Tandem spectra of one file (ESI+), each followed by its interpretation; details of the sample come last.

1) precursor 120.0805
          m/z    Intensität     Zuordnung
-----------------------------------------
       93.069           100 C7H9+ loss of HCN
      103.054            93 C8H7+ loss of NH3
       91.054             6 C7H7+ loss of CH3N
       68.911             6
       68.894             5
       68.888             5
       70.921             5
       68.883             4
       68.944             4
       68.928             3
       79.054             3
       76.912             3
       51.915             3
       68.923             3
       68.930             3
       68.947             3
       68.898             2
       68.964             2
-> Ion formula probably C8H10N+. May be an in-source fragment. Estimated probability 0.52. Retention time: 2.1 min.

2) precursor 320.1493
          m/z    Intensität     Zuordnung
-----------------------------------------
      203.070           100   C12H11O3+
      128.060             9
      262.815             8
      143.019             8
      128.156             7
      128.113             7
      316.286             6
      128.019             5
      191.212             5
      156.965             5
      128.102             5
      128.041             5
      191.229             5
      302.215             4
      199.773             4
      316.204             4
      127.895             4
      128.090             4
      170.966             4
      316.341             4
      283.874             3
      128.029             3
      115.050             3
       76.924             3
       81.052             3
      227.029             3
      182.116             3
      165.136             3
       91.941             3
-> Ion formula probably C17H22NO5+. Estimated probability 0.61. Retention time: 7.2 min.

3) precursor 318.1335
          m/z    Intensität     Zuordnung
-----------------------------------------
      201.054           100    C12H9O3+
      191.232            10
      128.093            10
      262.806            10
      128.060            10
      143.010             9
      191.212             8
      128.018             7
      316.222             7
      128.132             7
      199.773             6
      128.049             6
      145.006             5
      128.028             5
      128.172             5
      128.167             5
      128.115             5
       76.908             5
       95.966             4
      128.159             4
      234.295             4
      149.871             4
      305.677             4
-> Ion formula probably C17H20NO5+. Estimated probability 0.73. Retention time: 8.3 min.

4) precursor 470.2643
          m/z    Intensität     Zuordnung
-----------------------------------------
      345.180           100 C19H25N2O4+
      467.213            17
      262.807             9
      143.019             8
      128.048             8
      343.261             8
      128.062             7
      128.042             6
      128.164             6
      128.088             6
      128.104             6
      128.148             5
      128.095             5
      199.771             5
      343.354             4
      128.126             4
      156.963             4
      316.293             4
      128.028             4
      316.204             3
      231.182             3
      278.100             3
      191.172             3
-> Ion formula probably C26H36N3O5+. Estimated probability 0.59. Retention time: 9.5 min.

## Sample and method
Sample origin: Homo sapiens
Instrument: LTQ Orbitrap
Time: 240 min
Method: positive ionization, DDA, LTQ Orbitrap
Material: urine
Treatment: bilberry (Vaccinium myrtillus) supplement
Study: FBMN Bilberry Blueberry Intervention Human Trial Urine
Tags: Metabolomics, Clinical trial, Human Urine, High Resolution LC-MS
